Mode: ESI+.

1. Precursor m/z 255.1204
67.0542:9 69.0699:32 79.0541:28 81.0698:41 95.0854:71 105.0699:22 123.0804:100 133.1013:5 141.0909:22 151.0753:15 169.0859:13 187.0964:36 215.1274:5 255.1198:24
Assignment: Tentatively 8-(3-hydroxypropoxy)-8-oxooctanoic acid, O=C(O)CCCCCCC(=O)OCCCO or a related isomer (C11H20O5, [M+Na]+). This ion alone may not settle the call. (p = 0.50). Elutes at 4.6 min.
Fragment ions: 255.1198 = precursor; 215.1274 = C11H19O4+ loss of HNaO; 187.0964 = C9H15O4+ loss of C2H5NaO; 169.0859 = C9H13O3+ loss of C2H7NaO2; 151.0753 = C9H11O2+; 141.0909 = C8H13O2+; 133.1013 = C10H13+; 123.0804 = C8H11O+; 105.0699 = C8H9+; 95.0854 = C7H11+; 81.0698 = C6H9+; 79.0541 = C6H7+; 69.0699 = C5H9+; 67.0542 = C5H7+

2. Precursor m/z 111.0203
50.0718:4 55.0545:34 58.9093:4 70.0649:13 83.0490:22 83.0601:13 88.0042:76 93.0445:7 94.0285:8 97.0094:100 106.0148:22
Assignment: Unknown. Elutes at 4.7 min.

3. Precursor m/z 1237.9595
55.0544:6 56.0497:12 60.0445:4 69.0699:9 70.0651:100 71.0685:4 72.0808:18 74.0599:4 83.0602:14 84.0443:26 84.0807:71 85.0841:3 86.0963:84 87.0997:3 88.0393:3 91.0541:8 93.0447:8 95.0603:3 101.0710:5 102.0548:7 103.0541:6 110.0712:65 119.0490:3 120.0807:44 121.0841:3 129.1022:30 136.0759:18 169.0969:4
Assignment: Fragments with one fitting formula: 136.0759 C8H10NO+, 129.1022 C6H13N2O+, 120.0807 C8H10N+, 110.0712 C5H8N3+, 103.0541 C8H7+, 102.0548 C4H8NO2+, 93.0447 C5H5N2+, 91.0541 C7H7+, 86.0963 C5H12N+, 84.0807 C5H10N+, 84.0443 C4H6NO+, 83.0602 C4H7N2+, 72.0808 C4H10N+, 70.0651 C4H8N+, 69.0699 C5H9+, 56.0497 C3H6N+, 55.0544 C4H7+. Elutes at 4.7 min.

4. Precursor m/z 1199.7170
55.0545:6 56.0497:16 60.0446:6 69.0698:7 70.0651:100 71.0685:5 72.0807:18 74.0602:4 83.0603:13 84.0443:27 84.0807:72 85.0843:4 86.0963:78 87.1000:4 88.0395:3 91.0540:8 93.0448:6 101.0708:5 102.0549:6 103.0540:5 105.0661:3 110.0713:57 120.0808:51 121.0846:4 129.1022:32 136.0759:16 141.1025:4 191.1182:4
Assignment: Fragments with one fitting formula: 136.0759 C8H10NO+, 129.1022 C6H13N2O+, 120.0808 C8H10N+, 110.0713 C5H8N3+, 103.0540 C8H7+, 102.0549 C4H8NO2+, 93.0448 C5H5N2+, 91.0540 C7H7+, 86.0963 C5H12N+, 84.0807 C5H10N+, 84.0443 C4H6NO+, 83.0603 C4H7N2+, 72.0807 C4H10N+, 70.0651 C4H8N+, 69.0698 C5H9+, 60.0446 C2H6NO+, 56.0497 C3H6N+, 55.0545 C4H7+. Elutes at 4.7 min.

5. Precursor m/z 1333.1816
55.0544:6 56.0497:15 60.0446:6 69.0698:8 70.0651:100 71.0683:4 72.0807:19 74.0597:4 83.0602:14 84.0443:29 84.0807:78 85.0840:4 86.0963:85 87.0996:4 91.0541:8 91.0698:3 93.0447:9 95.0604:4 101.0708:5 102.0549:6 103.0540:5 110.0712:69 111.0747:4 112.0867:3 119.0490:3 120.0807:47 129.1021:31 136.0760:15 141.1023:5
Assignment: Fragments with one fitting formula: 141.1023 C7H13N2O+, 136.0760 C8H10NO+, 129.1021 C6H13N2O+, 120.0807 C8H10N+, 110.0712 C5H8N3+, 102.0549 C4H8NO2+, 101.0708 C4H9N2O+, 93.0447 C5H5N2+, 91.0541 C7H7+, 86.0963 C5H12N+, 84.0807 C5H10N+, 84.0443 C4H6NO+, 83.0602 C4H7N2+, 72.0807 C4H10N+, 70.0651 C4H8N+, 69.0698 C5H9+, 60.0446 C2H6NO+, 56.0497 C3H6N+, 55.0544 C4H7+. Elutes at 4.7 min.

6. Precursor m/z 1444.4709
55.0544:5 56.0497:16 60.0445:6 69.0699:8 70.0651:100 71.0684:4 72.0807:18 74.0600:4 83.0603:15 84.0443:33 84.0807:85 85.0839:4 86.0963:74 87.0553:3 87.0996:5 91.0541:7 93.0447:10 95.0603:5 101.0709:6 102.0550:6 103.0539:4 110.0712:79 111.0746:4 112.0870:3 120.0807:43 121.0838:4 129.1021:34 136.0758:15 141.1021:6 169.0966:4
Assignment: Fragments with one fitting formula: 141.1021 C7H13N2O+, 136.0758 C8H10NO+, 129.1021 C6H13N2O+, 120.0807 C8H10N+, 110.0712 C5H8N3+, 102.0550 C4H8NO2+, 101.0709 C4H9N2O+, 93.0447 C5H5N2+, 91.0541 C7H7+, 86.0963 C5H12N+, 84.0807 C5H10N+, 84.0443 C4H6NO+, 83.0603 C4H7N2+, 72.0807 C4H10N+, 70.0651 C4H8N+, 69.0699 C5H9+, 60.0445 C2H6NO+, 56.0497 C3H6N+, 55.0544 C4H7+. Elutes at 4.7 min.

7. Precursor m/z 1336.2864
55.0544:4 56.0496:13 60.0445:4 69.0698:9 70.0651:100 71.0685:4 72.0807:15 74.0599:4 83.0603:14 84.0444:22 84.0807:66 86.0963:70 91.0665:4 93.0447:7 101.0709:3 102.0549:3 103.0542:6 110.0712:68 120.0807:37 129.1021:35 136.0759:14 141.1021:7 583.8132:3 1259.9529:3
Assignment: Fragments with one fitting formula: 141.1021 C7H13N2O+, 136.0759 C8H10NO+, 129.1021 C6H13N2O+, 120.0807 C8H10N+, 110.0712 C5H8N3+, 103.0542 C8H7+, 93.0447 C5H5N2+, 86.0963 C5H12N+, 84.0807 C5H10N+, 84.0444 C4H6NO+, 83.0603 C4H7N2+, 72.0807 C4H10N+, 70.0651 C4H8N+, 69.0698 C5H9+, 56.0496 C3H6N+. Elutes at 4.7 min.

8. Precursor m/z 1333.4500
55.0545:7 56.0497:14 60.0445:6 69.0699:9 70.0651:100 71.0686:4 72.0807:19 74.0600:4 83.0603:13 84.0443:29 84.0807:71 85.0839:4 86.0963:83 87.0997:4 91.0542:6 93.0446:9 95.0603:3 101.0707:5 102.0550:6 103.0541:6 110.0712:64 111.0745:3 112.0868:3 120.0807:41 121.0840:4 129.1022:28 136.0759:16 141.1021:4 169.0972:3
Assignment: Fragments with one fitting formula: 136.0759 C8H10NO+, 129.1022 C6H13N2O+, 120.0807 C8H10N+, 110.0712 C5H8N3+, 103.0541 C8H7+, 102.0550 C4H8NO2+, 93.0446 C5H5N2+, 91.0542 C7H7+, 86.0963 C5H12N+, 84.0807 C5H10N+, 84.0443 C4H6NO+, 83.0603 C4H7N2+, 72.0807 C4H10N+, 70.0651 C4H8N+, 69.0699 C5H9+, 60.0445 C2H6NO+, 56.0497 C3H6N+, 55.0545 C4H7+. Elutes at 4.7 min.

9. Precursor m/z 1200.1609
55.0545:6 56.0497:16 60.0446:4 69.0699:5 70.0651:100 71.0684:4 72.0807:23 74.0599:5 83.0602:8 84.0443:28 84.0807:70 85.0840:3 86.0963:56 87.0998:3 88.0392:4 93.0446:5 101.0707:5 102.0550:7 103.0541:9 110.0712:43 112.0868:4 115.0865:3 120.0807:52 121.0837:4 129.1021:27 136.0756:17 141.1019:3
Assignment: Fragments with one fitting formula: 136.0756 C8H10NO+, 129.1021 C6H13N2O+, 120.0807 C8H10N+, 110.0712 C5H8N3+, 103.0541 C8H7+, 102.0550 C4H8NO2+, 101.0707 C4H9N2O+, 86.0963 C5H12N+, 84.0807 C5H10N+, 84.0443 C4H6NO+, 83.0602 C4H7N2+, 72.0807 C4H10N+, 70.0651 C4H8N+, 69.0699 C5H9+, 56.0497 C3H6N+, 55.0545 C4H7+. Elutes at 4.7 min.

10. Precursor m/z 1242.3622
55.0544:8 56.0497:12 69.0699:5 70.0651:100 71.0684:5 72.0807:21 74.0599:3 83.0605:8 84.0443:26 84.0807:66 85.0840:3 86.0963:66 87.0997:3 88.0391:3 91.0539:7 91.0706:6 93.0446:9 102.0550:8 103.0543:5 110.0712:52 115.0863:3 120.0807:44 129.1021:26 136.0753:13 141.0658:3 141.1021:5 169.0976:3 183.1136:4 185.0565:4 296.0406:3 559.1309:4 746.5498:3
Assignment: Fragments with one fitting formula: 136.0753 C8H10NO+, 129.1021 C6H13N2O+, 120.0807 C8H10N+, 110.0712 C5H8N3+, 103.0543 C8H7+, 102.0550 C4H8NO2+, 93.0446 C5H5N2+, 91.0539 C7H7+, 86.0963 C5H12N+, 84.0807 C5H10N+, 84.0443 C4H6NO+, 83.0605 C4H7N2+, 72.0807 C4H10N+, 70.0651 C4H8N+, 69.0699 C5H9+, 56.0497 C3H6N+, 55.0544 C4H7+. Elutes at 4.7 min.

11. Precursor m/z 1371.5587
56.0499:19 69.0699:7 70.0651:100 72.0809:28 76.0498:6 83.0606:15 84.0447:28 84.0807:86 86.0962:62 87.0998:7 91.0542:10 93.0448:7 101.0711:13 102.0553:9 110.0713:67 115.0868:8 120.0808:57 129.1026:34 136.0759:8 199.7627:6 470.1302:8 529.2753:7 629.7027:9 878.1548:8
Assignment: Fragments with one fitting formula: 136.0759 C8H10NO+, 129.1026 C6H13N2O+, 120.0808 C8H10N+, 115.0868 C5H11N2O+, 110.0713 C5H8N3+, 102.0553 C4H8NO2+, 101.0711 C4H9N2O+, 93.0448 C5H5N2+, 91.0542 C7H7+, 86.0962 C5H12N+, 84.0807 C5H10N+, 84.0447 C4H6NO+, 83.0606 C4H7N2+, 72.0809 C4H10N+, 70.0651 C4H8N+, 69.0699 C5H9+, 56.0499 C3H6N+. Elutes at 4.7 min.

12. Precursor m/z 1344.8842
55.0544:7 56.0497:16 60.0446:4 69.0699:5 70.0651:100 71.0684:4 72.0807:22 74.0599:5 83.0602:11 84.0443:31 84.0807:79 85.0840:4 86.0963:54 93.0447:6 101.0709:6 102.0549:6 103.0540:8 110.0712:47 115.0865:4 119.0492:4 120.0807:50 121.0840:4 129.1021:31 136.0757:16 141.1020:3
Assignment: Fragments with one fitting formula: 136.0757 C8H10NO+, 129.1021 C6H13N2O+, 120.0807 C8H10N+, 110.0712 C5H8N3+, 103.0540 C8H7+, 102.0549 C4H8NO2+, 101.0709 C4H9N2O+, 93.0447 C5H5N2+, 86.0963 C5H12N+, 84.0807 C5H10N+, 84.0443 C4H6NO+, 83.0602 C4H7N2+, 74.0599 C3H8NO+, 72.0807 C4H10N+, 70.0651 C4H8N+, 69.0699 C5H9+, 56.0497 C3H6N+, 55.0544 C4H7+. Elutes at 4.7 min.

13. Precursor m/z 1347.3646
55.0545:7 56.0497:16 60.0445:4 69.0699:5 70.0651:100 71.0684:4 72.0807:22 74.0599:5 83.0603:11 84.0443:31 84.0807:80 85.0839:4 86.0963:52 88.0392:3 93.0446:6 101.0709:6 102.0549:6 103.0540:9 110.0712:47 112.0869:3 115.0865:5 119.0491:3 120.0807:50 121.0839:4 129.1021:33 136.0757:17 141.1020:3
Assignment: Fragments with one fitting formula: 136.0757 C8H10NO+, 129.1021 C6H13N2O+, 120.0807 C8H10N+, 110.0712 C5H8N3+, 103.0540 C8H7+, 102.0549 C4H8NO2+, 101.0709 C4H9N2O+, 93.0446 C5H5N2+, 86.0963 C5H12N+, 84.0807 C5H10N+, 84.0443 C4H6NO+, 83.0603 C4H7N2+, 74.0599 C3H8NO+, 72.0807 C4H10N+, 70.0651 C4H8N+, 56.0497 C3H6N+, 55.0545 C4H7+. Elutes at 4.7 min.

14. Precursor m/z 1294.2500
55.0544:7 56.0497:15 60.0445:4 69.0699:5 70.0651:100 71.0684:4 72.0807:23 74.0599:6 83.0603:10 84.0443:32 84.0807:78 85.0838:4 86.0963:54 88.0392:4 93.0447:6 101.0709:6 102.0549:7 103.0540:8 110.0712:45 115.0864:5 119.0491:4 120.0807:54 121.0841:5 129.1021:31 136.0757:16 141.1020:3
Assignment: Fragments with one fitting formula: 136.0757 C8H10NO+, 129.1021 C6H13N2O+, 120.0807 C8H10N+, 110.0712 C5H8N3+, 103.0540 C8H7+, 102.0549 C4H8NO2+, 101.0709 C4H9N2O+, 93.0447 C5H5N2+, 86.0963 C5H12N+, 84.0807 C5H10N+, 84.0443 C4H6NO+, 83.0603 C4H7N2+, 74.0599 C3H8NO+, 72.0807 C4H10N+, 70.0651 C4H8N+, 56.0497 C3H6N+, 55.0544 C4H7+. Elutes at 4.7 min.

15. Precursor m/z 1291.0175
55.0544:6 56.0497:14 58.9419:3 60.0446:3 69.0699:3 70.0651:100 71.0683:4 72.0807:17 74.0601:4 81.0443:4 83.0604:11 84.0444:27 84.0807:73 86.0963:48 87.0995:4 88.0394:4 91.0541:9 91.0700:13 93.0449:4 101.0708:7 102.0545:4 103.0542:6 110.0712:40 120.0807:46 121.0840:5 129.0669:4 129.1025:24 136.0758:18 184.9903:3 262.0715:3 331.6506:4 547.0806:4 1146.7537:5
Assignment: Fragments with one fitting formula: 136.0758 C8H10NO+, 129.1025 C6H13N2O+, 120.0807 C8H10N+, 110.0712 C5H8N3+, 103.0542 C8H7+, 101.0708 C4H9N2O+, 91.0541 C7H7+, 86.0963 C5H12N+, 84.0807 C5H10N+, 84.0444 C4H6NO+, 83.0604 C4H7N2+, 72.0807 C4H10N+, 70.0651 C4H8N+, 56.0497 C3H6N+, 55.0544 C4H7+. Elutes at 4.7 min.

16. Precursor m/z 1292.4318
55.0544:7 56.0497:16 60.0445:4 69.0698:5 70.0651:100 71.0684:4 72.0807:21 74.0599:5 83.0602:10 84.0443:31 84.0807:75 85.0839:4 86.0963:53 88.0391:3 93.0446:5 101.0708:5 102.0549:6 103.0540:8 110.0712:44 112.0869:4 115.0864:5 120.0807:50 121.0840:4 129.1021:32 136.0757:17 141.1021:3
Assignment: Fragments with one fitting formula: 136.0757 C8H10NO+, 129.1021 C6H13N2O+, 120.0807 C8H10N+, 110.0712 C5H8N3+, 103.0540 C8H7+, 102.0549 C4H8NO2+, 101.0708 C4H9N2O+, 93.0446 C5H5N2+, 86.0963 C5H12N+, 84.0807 C5H10N+, 84.0443 C4H6NO+, 83.0602 C4H7N2+, 74.0599 C3H8NO+, 72.0807 C4H10N+, 70.0651 C4H8N+, 56.0497 C3H6N+, 55.0544 C4H7+. Elutes at 4.7 min.

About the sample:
Organism or sample type: Mus musculus
MS platform: Q Exactive
Preparation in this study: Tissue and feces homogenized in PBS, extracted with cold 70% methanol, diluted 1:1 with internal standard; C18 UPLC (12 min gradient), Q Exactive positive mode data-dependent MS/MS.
Material: blood serum
Extract: 70% methanol
Project: BAAT knockout mouse metabolome
